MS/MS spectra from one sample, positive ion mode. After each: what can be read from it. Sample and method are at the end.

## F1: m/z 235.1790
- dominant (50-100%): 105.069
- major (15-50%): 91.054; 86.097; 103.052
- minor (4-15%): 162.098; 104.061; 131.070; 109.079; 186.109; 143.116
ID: Low-mass fragments fit 91.054 C7H7+, 86.097 C5H12N+. Possible markers: 91.054 (benzyl or tropylium), 86.097 (leucine or isoleucine immonium). Formula candidates: C14H23N2O+ (47% of fragment height). It comes off at 3.0 min.

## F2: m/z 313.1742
- dominant (50-100%): 149.081 [C7H9N4+]
- major (15-50%): 313.171; 173.086
- minor (4-15%): 106.068; 121.087; 124.073; 98.096 [C6H12N+]; 159.069; 150.086; 195.059
ID: Tentatively Tofacitinib, CC1CCN(C(=O)CC#N)CC1N(C)c1ncnc2[nH]ccc12 (C16H20N6O, [M+H]+). Class: Piperidines. It comes off at 2.9 min.
Structure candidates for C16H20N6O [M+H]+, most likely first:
- Tofacitinib, CC1CCN(C(=O)CC#N)CC1N(C)c1ncnc2[nH]ccc12, p=58%
- something else, p=42%

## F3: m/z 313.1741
- dominant (50-100%): 149.081 [C7H9N4+]
- major (15-50%): 313.175 [C16H21N6O+ (precursor)]
- minor (4-15%): 134.056; 173.079; 93.040; 150.083; 165.100; 112.041; 272.147 [C14H18N5O+ loss of C2H3N]; 162.096
ID: Tentatively Tofacitinib, CC1CCN(C(=O)CC#N)CC1N(C)c1ncnc2[nH]ccc12 (C16H20N6O, [M+H]+). It comes off at 3.0 min.
Structure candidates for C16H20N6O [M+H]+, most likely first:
- Tofacitinib, CC1CCN(C(=O)CC#N)CC1N(C)c1ncnc2[nH]ccc12, p=58%
- something else, p=42%

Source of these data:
Listed for the study as a whole: Homo sapiens, Bacteria
Mass spectrometer: Orbitrap Fusion
Preparation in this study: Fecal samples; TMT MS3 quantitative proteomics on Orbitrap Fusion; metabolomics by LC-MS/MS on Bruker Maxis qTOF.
Dataset: UC Severity Multiomics MSV000082094
